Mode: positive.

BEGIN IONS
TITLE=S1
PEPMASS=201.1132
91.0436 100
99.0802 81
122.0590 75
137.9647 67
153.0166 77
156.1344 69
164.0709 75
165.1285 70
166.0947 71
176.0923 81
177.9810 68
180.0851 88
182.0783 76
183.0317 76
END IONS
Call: Tentative composition C10H17O4+. The call may need more than this one scan. Some main peaks are unassigned, so the spectrum may be mixed. RT = 1.5 min

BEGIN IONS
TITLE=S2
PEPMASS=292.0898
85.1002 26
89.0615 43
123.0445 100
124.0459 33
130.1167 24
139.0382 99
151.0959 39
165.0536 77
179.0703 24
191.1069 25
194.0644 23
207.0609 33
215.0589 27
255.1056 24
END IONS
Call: Tentative composition C15H15O6+. What was isolated is the M+1 isotope of that ion. RT = 2.2 min

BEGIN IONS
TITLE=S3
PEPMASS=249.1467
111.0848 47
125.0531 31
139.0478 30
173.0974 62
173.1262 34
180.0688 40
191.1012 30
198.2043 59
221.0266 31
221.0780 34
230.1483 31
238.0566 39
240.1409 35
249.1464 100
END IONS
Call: Tentative composition C13H22NaO3+. This ion alone may not settle the call. Some main peaks are unassigned, so the spectrum may be mixed. RT = 2.3 min

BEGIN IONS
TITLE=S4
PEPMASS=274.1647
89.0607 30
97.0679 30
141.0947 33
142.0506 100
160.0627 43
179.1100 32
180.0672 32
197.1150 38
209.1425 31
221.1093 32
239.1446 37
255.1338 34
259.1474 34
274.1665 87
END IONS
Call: Tentative composition C13H24NO5+. A better scan would help confirm this. Some main peaks are unassigned, so the spectrum may be mixed. RT = 2.9 min

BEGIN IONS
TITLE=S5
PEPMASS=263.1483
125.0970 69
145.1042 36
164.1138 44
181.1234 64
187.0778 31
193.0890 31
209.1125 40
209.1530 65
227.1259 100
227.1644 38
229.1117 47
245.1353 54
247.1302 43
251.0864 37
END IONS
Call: Tentative composition C12H23O6+. A better scan would help confirm this. Some main peaks are unassigned, so the spectrum may be mixed. RT = 3.0 min

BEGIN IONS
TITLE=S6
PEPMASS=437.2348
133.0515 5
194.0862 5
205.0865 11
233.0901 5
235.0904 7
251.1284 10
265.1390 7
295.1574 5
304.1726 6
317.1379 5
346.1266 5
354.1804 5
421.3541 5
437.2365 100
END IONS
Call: Tentative composition C18H38NaO10+. This ion alone may not settle the call. RT = 3.0 min

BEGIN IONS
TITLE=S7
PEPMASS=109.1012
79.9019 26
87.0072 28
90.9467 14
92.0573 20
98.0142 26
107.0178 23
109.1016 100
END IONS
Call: Tentative composition C8H13+. RT = 3.0 min

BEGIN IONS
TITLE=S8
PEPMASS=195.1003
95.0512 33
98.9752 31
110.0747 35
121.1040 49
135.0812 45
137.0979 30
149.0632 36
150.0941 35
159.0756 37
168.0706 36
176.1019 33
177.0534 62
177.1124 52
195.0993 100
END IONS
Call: No annotation. RT = 3.1 min

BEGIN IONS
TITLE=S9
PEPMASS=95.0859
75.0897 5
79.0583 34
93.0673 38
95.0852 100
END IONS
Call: Tentative composition C7H11+. RT = 3.1 min

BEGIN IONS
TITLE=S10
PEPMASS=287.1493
107.0487 13 C7H7O+
123.0818 11
163.0750 28
167.0710 65 C9H11O3+
193.0835 18
195.1016 38 C11H15O3+ loss of C3H8O3
196.1109 10
201.1020 11
211.0941 12
212.1060 9
213.1135 100 C11H17O4+ loss of C3H6O2
214.1129 10
269.1397 11 C14H21O5+ loss of H2O
287.1469 20 C14H23O6+ precursor
END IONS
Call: Tentative composition C14H23O6+. (p = 0.54). RT = 3.1 min

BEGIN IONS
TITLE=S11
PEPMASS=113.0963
85.0984 19
95.0859 62 C7H11+ loss of H2O
96.0444 19
96.0899 22
113.0960 100 C7H13O+ precursor
END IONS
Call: Ion C7H13O+, likely [M+H]+ of C7H12O; structure open. (p = 0.87). RT = 3.1 min.
Chance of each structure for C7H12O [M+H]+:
5-Methyl-5-hexen-2-one, C=C(C)CCC(C)=O: 0.13
2-methylcyclohexanone, CC1CCCCC1=O: 0.13
not listed: 0.74

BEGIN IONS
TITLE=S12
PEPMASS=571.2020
181.0497 100 C9H9O4+
182.0523 28
199.0605 14 C9H11O5+
267.1580 13 C15H23O4+
268.1608 11
283.1552 16 C15H23O5+
307.1131 16 C23H15O+
309.1288 13 C23H17O+
309.1676 12
325.0881 13
325.1617 11
337.1295 11 C17H21O7+
343.1055 35
569.3058 25
END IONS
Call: Ion C26H35O14+, likely [M+H]+ of C26H34O14; structure open. A better scan would help confirm this. (p = 0.84). RT = 3.2 min

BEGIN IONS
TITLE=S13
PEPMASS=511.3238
137.0609 5
181.0500 16 C9H9O4+
182.0528 6
185.0831 9
265.1392 8
266.1430 5
267.1566 100 C13H24NaO4+
268.1594 17
305.1770 6
322.1694 6
323.1458 5 C15H24NaO6+
343.1032 6
477.2899 8
509.3324 6
END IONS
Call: Composition C26H48NaO8+; not identified further. A better scan would help confirm this. (p = 0.95). RT = 3.4 min

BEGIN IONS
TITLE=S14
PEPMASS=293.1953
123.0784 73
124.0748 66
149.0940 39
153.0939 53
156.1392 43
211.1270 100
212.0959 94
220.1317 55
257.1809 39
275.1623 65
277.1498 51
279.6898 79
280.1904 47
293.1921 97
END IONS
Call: Fragments with one fitting formula: 156.1392 C9H18NO+. RT = 3.6 min

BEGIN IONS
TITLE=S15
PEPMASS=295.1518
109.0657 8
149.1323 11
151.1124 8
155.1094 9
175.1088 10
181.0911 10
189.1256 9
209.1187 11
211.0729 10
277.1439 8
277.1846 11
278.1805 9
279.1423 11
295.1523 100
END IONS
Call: Tentative composition C14H24NaO5+. This ion alone may not settle the call. RT = 3.8 min

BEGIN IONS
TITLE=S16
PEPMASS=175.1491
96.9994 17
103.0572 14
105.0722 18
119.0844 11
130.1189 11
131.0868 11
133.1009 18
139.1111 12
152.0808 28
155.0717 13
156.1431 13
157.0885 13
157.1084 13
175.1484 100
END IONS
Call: Tentative composition C13H19+. A better scan would help confirm this. Some main peaks are unassigned, so the spectrum may be mixed. RT = 4.2 min

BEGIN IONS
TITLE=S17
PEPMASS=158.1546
97.0640 1
100.0768 1
102.0914 10 C5H12NO+ loss of C4H8
134.0555 1
137.0808 1
137.0971 1
139.0782 1
140.0811 1
141.0546 1
141.0894 1
141.1136 1
141.1301 1
146.0733 1
158.1546 100 C9H20NO+ precursor
END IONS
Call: Tentative composition C9H20NO+. (p = 0.84). RT = 4.6 min

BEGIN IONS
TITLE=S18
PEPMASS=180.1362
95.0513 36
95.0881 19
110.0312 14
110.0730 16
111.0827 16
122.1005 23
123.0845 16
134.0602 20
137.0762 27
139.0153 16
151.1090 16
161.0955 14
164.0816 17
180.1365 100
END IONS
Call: Tentative composition C9H19NNaO+. This ion alone may not settle the call. Some main peaks are unassigned, so the spectrum may be mixed. RT = 4.7 min

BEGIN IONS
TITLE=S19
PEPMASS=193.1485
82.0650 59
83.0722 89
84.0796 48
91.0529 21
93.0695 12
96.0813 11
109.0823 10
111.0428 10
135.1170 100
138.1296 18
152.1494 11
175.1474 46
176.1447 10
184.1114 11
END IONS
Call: Unknown. RT = 5.0 min

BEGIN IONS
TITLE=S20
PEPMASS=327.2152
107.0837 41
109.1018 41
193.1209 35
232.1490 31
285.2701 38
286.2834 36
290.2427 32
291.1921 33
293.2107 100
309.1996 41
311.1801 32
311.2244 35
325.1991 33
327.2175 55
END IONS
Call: Tentative composition C18H31O5+. A better scan would help confirm this. Some main peaks are unassigned, so the spectrum may be mixed. RT = 5.3 min

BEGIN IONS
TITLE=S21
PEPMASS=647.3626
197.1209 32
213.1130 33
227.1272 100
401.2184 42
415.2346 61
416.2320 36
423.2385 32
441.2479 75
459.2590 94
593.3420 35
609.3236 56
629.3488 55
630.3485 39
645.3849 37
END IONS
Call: Mass differences fit H2O to 629.3488. RT = 5.4 min

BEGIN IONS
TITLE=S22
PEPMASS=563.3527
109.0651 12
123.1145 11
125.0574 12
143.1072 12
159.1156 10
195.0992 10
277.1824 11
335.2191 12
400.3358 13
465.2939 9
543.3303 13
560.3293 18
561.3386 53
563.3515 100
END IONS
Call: Fragments with one fitting formula: 143.1072 C8H15O2+, 109.0651 C7H9O+. RT = 5.6 min

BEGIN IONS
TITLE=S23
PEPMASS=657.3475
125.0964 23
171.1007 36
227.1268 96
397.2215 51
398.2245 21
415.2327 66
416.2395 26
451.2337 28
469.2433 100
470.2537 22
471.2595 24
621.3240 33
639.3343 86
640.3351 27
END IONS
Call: Mass differences fit H2O to 639.3343, 2 H2O to 621.3240. Tentative formulas, best first: C33H53O13+ (score 0.80, explains 84%); C38H49N4O4S+ (score 0.11, explains 92%). Top candidate: [M+H]+ of C33H52O13. If C33H53O13+: peaks explained: 639.3343 C33H51O12+, 621.3240 C33H49O11+, 471.2595 C24H39O9+, 469.2433 C24H37O9+, 451.2337 C24H35O8+, 415.2327 C21H35O8+, 397.2215 C21H33O7+, 227.1268 C12H19O4+, 171.1007 C9H15O3+, 125.0964 C8H13O+. RT = 5.7 min

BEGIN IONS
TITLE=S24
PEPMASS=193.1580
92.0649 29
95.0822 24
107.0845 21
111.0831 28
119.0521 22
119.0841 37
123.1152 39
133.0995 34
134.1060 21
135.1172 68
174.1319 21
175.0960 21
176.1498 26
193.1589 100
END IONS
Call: Tentative composition C13H21O+. Some main peaks are unassigned, so the spectrum may be mixed. RT = 6.1 min

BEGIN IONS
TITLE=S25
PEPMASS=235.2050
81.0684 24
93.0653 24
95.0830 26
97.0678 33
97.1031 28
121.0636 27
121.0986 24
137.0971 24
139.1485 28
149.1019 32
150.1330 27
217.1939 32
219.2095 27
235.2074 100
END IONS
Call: Tentative composition C16H27O+. Some main peaks are unassigned, so the spectrum may be mixed. RT = 6.1 min

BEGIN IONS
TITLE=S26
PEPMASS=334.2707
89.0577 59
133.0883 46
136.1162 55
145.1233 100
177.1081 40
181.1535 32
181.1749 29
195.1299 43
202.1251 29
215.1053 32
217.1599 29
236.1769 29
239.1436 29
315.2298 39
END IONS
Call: Fragments with one fitting formula: 145.1233 C8H17O2+. RT = 6.1 min

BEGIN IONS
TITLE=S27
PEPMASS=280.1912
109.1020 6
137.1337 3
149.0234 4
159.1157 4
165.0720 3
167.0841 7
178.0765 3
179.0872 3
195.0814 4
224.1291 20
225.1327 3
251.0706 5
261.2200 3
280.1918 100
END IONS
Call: Ion C16H26NO3+, likely [M+H]+ of C16H25NO3; structure open. RT = 6.1 min

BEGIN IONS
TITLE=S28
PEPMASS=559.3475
125.0954 17 C8H13O+
127.1119 10 C8H15O+
143.1074 13 C8H15O2+
171.1015 39 C9H15O3+
227.1288 100 C12H19O4+
228.1290 16
245.1415 16
371.2419 84 C20H35O6+
372.2471 29
397.2242 38 C21H33O7+
398.2314 18 C21H34O7+•
415.2325 41 C21H35O8+
541.3351 57 C29H49O9+ loss of H2O
542.3441 16 C29H50O9+•
END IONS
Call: Tentative composition C29H51O10+. RT = 6.6 min

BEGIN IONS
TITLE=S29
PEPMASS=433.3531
109.0615 6
109.1017 6 C8H13+
137.0971 6 C9H13O+
145.1232 100 C8H17O2+
146.1280 15
157.1283 6
172.1335 6
173.1339 7
217.1853 6
227.1330 6
303.1807 10
395.3344 11
431.2686 7
431.3561 12
END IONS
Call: Tentative composition C24H49O6+. (p = 0.81). RT = 6.7 min

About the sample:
Listed for the study as a whole: Homo sapiens, environmental samples
Mass spectrometer: maXis
Preparation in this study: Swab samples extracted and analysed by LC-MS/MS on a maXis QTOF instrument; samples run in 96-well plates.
This injection: material: house floor surface
Title: Amazon skin and environmental samples
Tags: Amazon, skin, environment
MassIVE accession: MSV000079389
